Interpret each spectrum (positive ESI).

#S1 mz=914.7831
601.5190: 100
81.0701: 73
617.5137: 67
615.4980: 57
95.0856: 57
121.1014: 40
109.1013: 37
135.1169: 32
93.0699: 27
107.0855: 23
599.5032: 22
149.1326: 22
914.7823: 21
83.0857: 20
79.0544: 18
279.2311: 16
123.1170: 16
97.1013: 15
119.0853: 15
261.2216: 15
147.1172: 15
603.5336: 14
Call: Ion formula probably C57H104NO7+. Elutes at 1367 s.
Annotated peaks: 79.0544 C6H7+; 81.0701 C6H9+; 83.0857 C6H11+; 93.0699 C7H9+; 95.0856 C7H11+; 97.1013 C7H13+; 107.0855 C8H11+; 109.1013 C8H13+; 119.0853 C9H11+; 121.1014 C9H13+; 123.1170 C9H15+; 135.1169 C10H15+; 147.1172 C11H15+; 149.1326 C11H17+; 261.2216 C18H29O+; 279.2311 C18H31O2+; 599.5032 C39H67O4+; 601.5190 C39H69O4+; 603.5336 C39H71O4+; 615.4980 C39H67O5+; 617.5137 C39H69O5+; 914.7823 C57H104NO7+ precursor

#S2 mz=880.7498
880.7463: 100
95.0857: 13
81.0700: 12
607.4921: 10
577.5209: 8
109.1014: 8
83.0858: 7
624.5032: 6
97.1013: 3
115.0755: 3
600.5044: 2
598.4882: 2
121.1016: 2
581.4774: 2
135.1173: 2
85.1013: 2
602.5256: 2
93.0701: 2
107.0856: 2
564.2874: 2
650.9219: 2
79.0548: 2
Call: Ion formula probably C55H100NaO6+. Elutes at 1364 s.

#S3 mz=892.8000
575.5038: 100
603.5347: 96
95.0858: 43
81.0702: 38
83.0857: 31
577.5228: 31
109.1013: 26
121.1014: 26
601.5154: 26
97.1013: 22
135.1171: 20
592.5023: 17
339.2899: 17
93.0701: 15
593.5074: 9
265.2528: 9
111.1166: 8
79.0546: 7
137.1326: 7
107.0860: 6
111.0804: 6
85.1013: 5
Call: Ion formula probably C55H106NO7+. Elutes at 1350 s.
Annotated peaks: 79.0546 C6H7+; 81.0702 C6H9+; 83.0857 C6H11+; 85.1013 C6H13+; 93.0701 C7H9+; 95.0858 C7H11+; 97.1013 C7H13+; 107.0860 C8H11+; 109.1013 C8H13+; 111.0804 C7H11O+; 111.1166 C8H15+; 121.1014 C9H13+; 135.1171 C10H15+; 137.1326 C10H17+; 265.2528 C18H33O+; 339.2899 C21H39O3+; 575.5038 C37H67O4+; 603.5347 C39H71O4+

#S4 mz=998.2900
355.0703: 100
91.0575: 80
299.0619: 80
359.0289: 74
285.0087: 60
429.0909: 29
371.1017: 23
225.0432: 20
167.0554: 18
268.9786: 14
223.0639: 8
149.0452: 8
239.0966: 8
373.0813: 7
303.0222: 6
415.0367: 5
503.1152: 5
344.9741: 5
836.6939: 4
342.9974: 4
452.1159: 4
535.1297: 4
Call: Likely siloxane background ion. (p = 0.95). Elutes at 1355 s.

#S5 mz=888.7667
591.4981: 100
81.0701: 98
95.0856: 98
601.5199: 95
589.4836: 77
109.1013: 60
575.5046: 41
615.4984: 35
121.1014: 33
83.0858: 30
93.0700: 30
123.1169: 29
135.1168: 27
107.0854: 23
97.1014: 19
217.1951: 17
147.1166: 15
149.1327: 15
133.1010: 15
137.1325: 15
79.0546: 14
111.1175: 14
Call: Ion formula probably C55H102NO7+. Elutes at 1350 s.
Annotated peaks: 79.0546 C6H7+; 81.0701 C6H9+; 83.0858 C6H11+; 93.0700 C7H9+; 95.0856 C7H11+; 97.1014 C7H13+; 107.0854 C8H11+; 109.1013 C8H13+; 111.1175 C8H15+; 121.1014 C9H13+; 123.1169 C9H15+; 133.1010 C10H13+; 135.1168 C10H15+; 137.1325 C10H17+; 147.1166 C11H15+; 149.1327 C11H17+; 217.1951 C16H25+; 575.5046 C37H67O4+; 589.4836 C37H65O5+; 591.4981 C37H67O5+; 601.5199 C39H69O4+; 615.4984 C39H67O5+

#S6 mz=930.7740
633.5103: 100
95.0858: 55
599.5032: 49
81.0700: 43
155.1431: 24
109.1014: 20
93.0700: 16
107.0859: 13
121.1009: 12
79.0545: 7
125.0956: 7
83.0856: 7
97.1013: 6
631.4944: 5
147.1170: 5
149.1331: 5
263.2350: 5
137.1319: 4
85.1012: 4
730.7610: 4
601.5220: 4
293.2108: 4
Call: Ion formula probably C57H104NO8+. Elutes at 1361 s.
Annotated peaks: 79.0545 C6H7+; 81.0700 C6H9+; 83.0856 C6H11+; 85.1012 C6H13+; 93.0700 C7H9+; 95.0858 C7H11+; 97.1013 C7H13+; 107.0859 C8H11+; 109.1014 C8H13+; 121.1009 C9H13+; 125.0956 C8H13O+; 137.1319 C10H17+; 147.1170 C11H15+; 149.1331 C11H17+; 155.1431 C10H19O+; 599.5032 C39H67O4+; 601.5220 C39H69O4+; 631.4944 C39H67O6+; 633.5103 C39H69O6+

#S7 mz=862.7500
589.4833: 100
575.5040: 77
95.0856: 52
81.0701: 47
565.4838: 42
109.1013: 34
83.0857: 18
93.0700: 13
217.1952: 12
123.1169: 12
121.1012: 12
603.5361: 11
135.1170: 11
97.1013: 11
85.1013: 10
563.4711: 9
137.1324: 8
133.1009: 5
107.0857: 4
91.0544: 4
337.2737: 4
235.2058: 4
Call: C53H100NO7+; most likely C53H96O7 as [M+NH4]+. No structure assigned. Class: Glycerolipids. (p = 0.95). Elutes at 1356 s.
Annotated peaks: 81.0701 C6H9+; 83.0857 C6H11+; 85.1013 C6H13+; 91.0544 C7H7+; 93.0700 C7H9+; 95.0856 C7H11+; 97.1013 C7H13+; 107.0857 C8H11+; 109.1013 C8H13+; 121.1012 C9H13+; 123.1169 C9H15+; 133.1009 C10H13+; 135.1170 C10H15+; 137.1324 C10H17+; 217.1952 C16H25+; 337.2737 C21H37O3+; 565.4838 C35H65O5+; 575.5040 C37H67O4+; 589.4833 C37H65O5+; 603.5361 C39H71O4+

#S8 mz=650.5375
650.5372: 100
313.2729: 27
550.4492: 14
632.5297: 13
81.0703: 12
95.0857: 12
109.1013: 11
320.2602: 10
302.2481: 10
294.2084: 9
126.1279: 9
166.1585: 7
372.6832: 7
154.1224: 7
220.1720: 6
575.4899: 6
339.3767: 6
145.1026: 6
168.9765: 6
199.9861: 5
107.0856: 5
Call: Ion formula probably C39H72NO6+. (p = 0.65). Elutes at 1348 s.
Annotated peaks: 81.0703 C6H9+; 95.0857 C7H11+; 107.0856 C8H11+; 109.1013 C8H13+; 154.1224 C9H16NO+; 166.1585 C11H20N+; 302.2481 C20H32NO+; 313.2729 C19H37O3+; 320.2602 C20H34NO2+; 550.4492 C33H60NO5+ (C6H12O lost); 575.4899 C36H65NO4+•; 650.5372 C39H72NO6+ precursor

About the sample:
Organism: Fusarium culmorum
Mass spectrometer: Q-Exactive
Preparation in this study: Extracts from PDA agar plates; untargeted LC-MS/MS on a Q-Exactive.
Medium: PDA agar
Treatment: monoculture
Data set: Fusarium - Serratia Interaction
Accession: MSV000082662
